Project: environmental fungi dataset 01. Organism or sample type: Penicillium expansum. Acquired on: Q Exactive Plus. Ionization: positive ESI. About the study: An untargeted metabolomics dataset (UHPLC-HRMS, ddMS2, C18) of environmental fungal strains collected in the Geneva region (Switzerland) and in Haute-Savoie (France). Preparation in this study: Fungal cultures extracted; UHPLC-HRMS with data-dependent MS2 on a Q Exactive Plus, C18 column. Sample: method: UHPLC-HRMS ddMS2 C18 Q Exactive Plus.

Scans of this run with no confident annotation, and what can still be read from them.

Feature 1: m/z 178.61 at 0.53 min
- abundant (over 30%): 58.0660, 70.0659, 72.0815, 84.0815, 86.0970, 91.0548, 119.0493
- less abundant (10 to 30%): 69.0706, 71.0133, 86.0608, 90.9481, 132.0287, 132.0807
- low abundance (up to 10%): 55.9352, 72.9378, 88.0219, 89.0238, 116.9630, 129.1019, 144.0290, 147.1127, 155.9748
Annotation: Not annotated.

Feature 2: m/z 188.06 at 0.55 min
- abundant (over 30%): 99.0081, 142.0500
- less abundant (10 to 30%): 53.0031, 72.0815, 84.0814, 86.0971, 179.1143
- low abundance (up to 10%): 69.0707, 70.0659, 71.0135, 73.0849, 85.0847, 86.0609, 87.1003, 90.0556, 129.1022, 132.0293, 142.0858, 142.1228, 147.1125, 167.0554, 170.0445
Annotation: Small ions: 84.0814 C5H10N+.

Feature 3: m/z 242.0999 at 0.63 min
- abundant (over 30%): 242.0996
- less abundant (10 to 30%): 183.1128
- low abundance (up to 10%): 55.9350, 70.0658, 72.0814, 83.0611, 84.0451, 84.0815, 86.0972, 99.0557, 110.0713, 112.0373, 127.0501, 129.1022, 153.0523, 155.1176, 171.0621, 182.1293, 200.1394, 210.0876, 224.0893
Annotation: Small ions: 110.0713 C5H8N3+, 99.0557 C4H7N2O+, 84.0451 C4H6NO+, 70.0658 C4H8N+.
